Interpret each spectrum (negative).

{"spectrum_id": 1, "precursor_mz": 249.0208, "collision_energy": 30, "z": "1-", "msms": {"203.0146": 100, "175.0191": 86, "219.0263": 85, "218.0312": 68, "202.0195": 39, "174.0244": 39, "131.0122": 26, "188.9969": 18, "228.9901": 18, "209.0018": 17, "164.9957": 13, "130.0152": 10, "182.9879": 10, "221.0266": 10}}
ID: Neutral losses: CH2O2 to 203.0146, C2H2O3 to 175.0191. Elutes at 10.1 min.

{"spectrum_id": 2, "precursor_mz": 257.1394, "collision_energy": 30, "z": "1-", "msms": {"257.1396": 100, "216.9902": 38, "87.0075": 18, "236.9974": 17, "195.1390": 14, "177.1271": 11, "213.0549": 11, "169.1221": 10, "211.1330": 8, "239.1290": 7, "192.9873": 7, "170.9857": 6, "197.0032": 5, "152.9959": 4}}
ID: Neutral losses: CH2O2 to 211.1330. Elutes at 10.2 min.

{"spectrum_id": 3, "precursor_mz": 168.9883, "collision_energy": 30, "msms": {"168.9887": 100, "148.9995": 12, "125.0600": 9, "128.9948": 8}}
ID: Likely inorganic or metal-containing ion. A better scan would help confirm this. (p = 0.78). Elutes at 9.5 min.

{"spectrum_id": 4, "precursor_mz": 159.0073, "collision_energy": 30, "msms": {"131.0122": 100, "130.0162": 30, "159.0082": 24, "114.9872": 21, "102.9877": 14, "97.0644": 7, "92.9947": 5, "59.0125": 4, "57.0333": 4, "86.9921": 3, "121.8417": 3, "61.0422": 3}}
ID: C9H3O3-; most likely C9H4O3 as [M-H]-. No structure assigned. (p = 0.83). Elutes at 10.0 min.

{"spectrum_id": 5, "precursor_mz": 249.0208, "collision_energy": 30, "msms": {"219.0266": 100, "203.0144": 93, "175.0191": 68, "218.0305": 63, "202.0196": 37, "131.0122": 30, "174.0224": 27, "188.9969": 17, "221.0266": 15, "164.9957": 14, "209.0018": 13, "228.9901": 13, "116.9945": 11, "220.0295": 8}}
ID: Neutral losses: CH2O2 to 203.0144, C2H2O3 to 175.0191. Elutes at 9.7 min.

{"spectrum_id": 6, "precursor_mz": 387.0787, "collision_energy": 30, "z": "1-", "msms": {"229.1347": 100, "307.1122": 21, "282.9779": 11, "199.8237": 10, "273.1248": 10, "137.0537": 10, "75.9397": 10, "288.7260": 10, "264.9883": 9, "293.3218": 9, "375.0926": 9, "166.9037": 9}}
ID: Composition C16H20ClN2O5S-; not identified further. Another ion of the same compound would help confirm this. Elutes at 9.6 min.

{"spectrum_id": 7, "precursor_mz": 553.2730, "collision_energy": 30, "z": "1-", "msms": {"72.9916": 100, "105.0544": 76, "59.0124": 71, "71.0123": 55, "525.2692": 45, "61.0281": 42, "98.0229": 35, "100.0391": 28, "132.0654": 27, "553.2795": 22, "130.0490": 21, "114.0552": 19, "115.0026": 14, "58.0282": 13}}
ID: [M-H]- of C22H42N4O12; best candidate, uncertain: [N-]=[N+]=NCCOCCOCCOCCOCCOCCOCCOCCOCCNC(=O)COCC(=O)O. (p = 0.64). Elutes at 9.9 min.
Peak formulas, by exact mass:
m/z 132.0654 C5H10NO3-
m/z 115.0026 C4H3O4-
m/z 114.0552 C5H8NO2-
m/z 105.0544 C4H9O3-
m/z 100.0391 C4H6NO2-
m/z 72.9916 C2HO3-
m/z 61.0281 C2H5O2-
Ranked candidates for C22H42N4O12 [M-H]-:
[N-]=[N+]=NCCOCCOCCOCCOCCOCCOCCOCCOCCNC(=O)COCC(=O)O, p=64%
none of these, p=36%

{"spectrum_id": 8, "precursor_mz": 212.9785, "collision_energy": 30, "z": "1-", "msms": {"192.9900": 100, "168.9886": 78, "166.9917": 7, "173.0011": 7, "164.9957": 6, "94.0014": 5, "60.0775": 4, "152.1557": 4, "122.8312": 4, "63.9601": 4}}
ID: Composition C4F7O2-; not identified further. A better scan would help confirm this. Some main peaks are unassigned, so the spectrum may be mixed. Elutes at 9.7 min.

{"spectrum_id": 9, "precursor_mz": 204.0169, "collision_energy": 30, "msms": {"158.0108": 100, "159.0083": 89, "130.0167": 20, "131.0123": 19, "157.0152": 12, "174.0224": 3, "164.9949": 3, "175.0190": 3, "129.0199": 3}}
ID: Neutral losses: CH2O2 to 158.0108, C2H2O3 to 130.0167. Elutes at 9.7 min.

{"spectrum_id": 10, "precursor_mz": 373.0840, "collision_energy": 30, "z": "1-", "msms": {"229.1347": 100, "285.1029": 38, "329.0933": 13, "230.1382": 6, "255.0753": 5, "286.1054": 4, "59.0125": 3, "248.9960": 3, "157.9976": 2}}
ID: Composition C16H18N2NaO5S-; not identified further. Another ion of the same compound would help confirm this. Elutes at 9.5 min.

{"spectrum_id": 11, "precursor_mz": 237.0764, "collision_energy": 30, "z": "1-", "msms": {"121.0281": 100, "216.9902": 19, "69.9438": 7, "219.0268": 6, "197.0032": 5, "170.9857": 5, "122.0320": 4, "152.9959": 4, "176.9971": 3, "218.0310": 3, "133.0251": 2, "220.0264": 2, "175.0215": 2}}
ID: Formula candidates: C12H13O5-, score 0.77. If right, neutral C12H14O5, [M-H]-. Elutes at 10.0 min.

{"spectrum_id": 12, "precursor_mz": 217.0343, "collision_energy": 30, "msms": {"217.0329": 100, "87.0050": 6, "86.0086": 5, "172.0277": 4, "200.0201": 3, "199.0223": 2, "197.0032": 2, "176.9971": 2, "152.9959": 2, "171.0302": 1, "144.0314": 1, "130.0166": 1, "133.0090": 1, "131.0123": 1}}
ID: Neutral losses: H2O to 199.0223. Elutes at 10.3 min.

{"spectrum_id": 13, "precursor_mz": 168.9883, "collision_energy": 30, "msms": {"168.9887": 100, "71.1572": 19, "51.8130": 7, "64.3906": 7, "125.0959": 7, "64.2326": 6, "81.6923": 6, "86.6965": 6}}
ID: Likely inorganic or metal-containing ion. A better scan would help confirm this. (p = 0.78). Elutes at 9.7 min.

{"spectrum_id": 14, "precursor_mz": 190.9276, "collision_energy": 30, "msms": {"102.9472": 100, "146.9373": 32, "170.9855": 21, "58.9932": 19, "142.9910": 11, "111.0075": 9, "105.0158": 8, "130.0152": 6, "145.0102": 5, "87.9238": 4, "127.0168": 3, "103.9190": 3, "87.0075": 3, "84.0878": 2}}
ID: Likely inorganic or metal-containing ion. (p = 0.80). Elutes at 9.6 min.

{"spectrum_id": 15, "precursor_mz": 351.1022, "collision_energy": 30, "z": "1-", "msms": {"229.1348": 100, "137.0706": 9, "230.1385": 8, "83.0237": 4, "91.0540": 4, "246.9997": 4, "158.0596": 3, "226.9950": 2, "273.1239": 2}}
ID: C16H19N2O5S-; most likely C16H20N2O5S as [M-H]-. No structure assigned. Elutes at 9.6 min.

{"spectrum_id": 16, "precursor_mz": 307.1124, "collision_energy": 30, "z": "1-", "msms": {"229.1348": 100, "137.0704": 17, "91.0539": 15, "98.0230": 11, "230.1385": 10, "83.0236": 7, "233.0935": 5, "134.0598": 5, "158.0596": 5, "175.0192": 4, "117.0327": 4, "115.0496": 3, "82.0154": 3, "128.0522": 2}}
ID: Composition C15H19N2O3S-; not identified further. A better scan would help confirm this. Elutes at 9.5 min.

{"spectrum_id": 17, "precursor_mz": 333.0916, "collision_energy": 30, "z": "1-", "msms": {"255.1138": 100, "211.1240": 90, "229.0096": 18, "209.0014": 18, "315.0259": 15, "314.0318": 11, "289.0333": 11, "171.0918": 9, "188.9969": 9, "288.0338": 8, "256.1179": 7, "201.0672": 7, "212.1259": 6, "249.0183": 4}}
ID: Best ion formula, uncertain: C16H17N2O4S-. The call may need more than this one scan. Elutes at 9.8 min.

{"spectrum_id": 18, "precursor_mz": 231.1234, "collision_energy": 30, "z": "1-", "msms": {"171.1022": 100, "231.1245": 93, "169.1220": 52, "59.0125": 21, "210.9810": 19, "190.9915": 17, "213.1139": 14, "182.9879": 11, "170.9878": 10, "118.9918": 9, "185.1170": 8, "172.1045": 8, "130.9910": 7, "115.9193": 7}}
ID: Neutral losses: C2H4O2 to 171.1022. Elutes at 9.9 min.

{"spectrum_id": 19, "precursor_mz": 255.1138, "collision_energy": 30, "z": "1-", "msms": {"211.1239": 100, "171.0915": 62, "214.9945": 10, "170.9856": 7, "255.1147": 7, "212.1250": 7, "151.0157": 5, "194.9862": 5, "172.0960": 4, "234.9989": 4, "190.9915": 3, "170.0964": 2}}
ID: C15H15N2O2-; most likely C15H16N2O2 as [M-H]-. No structure assigned. Elutes at 9.8 min.

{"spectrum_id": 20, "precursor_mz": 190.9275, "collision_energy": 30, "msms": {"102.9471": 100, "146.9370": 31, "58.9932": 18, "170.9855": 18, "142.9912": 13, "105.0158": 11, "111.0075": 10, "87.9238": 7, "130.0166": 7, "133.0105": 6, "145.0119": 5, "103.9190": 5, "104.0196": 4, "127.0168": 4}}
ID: Likely inorganic or metal-containing ion. (p = 0.80). Elutes at 10.0 min.

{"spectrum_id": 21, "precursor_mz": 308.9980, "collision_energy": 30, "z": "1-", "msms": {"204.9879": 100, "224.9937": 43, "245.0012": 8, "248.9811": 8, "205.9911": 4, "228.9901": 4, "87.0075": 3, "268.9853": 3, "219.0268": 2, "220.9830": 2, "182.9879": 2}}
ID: C7H5F7NaO4-; most likely C6H5F7O2 as [M-H+HCOONa]-. No structure assigned. Another ion of the same compound would help confirm this. (p = 0.82). Elutes at 10.1 min.
Peak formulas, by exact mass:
m/z 224.9937 C6H3F5NaO2- (loss of CH2F2O2)

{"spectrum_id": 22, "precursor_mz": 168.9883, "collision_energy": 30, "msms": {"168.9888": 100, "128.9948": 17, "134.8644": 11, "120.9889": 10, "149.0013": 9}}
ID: Likely inorganic or metal-containing ion. A better scan would help confirm this. (p = 0.78). Elutes at 10.2 min.

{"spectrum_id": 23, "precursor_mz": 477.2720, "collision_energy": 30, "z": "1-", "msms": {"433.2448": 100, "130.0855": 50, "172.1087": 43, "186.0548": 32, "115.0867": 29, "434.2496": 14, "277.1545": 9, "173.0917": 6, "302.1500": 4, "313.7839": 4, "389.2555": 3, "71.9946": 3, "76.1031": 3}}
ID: C24H37N4O6-; most likely C24H38N4O6 as [M-H]-. No structure assigned. Class: Polypeptides. (p = 0.98). Elutes at 9.7 min.
Peak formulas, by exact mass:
m/z 277.1545 C15H21N2O3-
m/z 186.0548 C11H8NO2-
m/z 173.0917 C7H13N2O3-
m/z 172.1087 C7H14N3O2-
m/z 130.0855 C6H12NO2-
m/z 115.0867 C5H11N2O-
Ranked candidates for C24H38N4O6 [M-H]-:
CC(C)CC(NC(=O)C(Cc1ccccc1)NC(=O)C(NC(=O)C(N)C(C)C)C(C)O)C(=O)O (in silico), p=5%
CCC(C)C(NC(=O)C(Cc1ccccc1)NC(=O)C(NC(=O)C(N)C(C)C)C(C)O)C(=O)O (in silico), p=5%
none of these, p=90%

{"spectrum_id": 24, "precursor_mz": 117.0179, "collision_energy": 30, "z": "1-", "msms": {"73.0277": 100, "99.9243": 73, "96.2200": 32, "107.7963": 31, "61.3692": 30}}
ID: Likely inorganic or metal-containing ion. A better scan would help confirm this. (p = 0.78). Elutes at 9.5 min.

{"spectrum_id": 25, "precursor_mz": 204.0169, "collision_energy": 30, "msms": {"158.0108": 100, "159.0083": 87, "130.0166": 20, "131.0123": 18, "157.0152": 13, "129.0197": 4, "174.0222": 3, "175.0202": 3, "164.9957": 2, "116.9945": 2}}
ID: Neutral losses: CH2O2 to 158.0108, C2H2O3 to 130.0166. Elutes at 10.0 min.

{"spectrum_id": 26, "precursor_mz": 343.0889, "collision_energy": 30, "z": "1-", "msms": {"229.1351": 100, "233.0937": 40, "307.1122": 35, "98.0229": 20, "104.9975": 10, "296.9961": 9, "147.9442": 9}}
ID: Best ion formula, uncertain: C15H20ClN2O3S-. Another ion of the same compound would help confirm this. Elutes at 9.5 min.

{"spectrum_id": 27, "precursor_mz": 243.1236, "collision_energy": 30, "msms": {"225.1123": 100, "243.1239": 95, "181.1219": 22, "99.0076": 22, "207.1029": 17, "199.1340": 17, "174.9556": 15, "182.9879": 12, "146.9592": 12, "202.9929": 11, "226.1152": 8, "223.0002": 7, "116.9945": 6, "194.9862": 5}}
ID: Neutral losses: H2O to 225.1123. Formula candidates: C12H19O5-, score 0.91. If right, neutral C12H20O5, [M-H]-. Under C12H19O5-: main product ions: 225.1123 C12H17O4-, 181.1219 C11H17O2-, 99.0076 C4H3O3-. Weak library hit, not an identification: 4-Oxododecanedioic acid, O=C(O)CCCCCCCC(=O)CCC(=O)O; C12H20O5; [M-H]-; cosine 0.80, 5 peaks. Elutes at 10.2 min.

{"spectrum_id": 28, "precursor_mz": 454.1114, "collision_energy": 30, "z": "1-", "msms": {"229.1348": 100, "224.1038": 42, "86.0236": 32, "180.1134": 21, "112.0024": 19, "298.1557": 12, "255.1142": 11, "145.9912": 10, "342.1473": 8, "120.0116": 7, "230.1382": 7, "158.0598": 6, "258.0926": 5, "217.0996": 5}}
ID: Best ion formula, uncertain: C19H24N3O6S2-. Elutes at 10.1 min.

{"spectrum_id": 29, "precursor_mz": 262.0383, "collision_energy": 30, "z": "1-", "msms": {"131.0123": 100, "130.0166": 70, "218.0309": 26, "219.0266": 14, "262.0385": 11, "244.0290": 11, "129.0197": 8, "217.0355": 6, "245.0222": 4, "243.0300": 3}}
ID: Likely metal adduct ion. (p = 0.60). Elutes at 10.3 min.

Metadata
Organism: Homo sapiens
Acquired on: Agilent 6545 QTOF
Study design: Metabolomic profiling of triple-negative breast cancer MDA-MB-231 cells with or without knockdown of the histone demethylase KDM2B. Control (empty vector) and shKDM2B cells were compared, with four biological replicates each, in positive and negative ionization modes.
Sample metadata: strain: MDA-MB-231; extract: 80% methanol; material: breast cancer cells; genotype: KDM2B knockdown (shKDM2B); chromatography: Reversed phase; Agilent InfityLab Poroshell 120 SB-C18 (100 x 2.1mm, 2.7um)
Dataset: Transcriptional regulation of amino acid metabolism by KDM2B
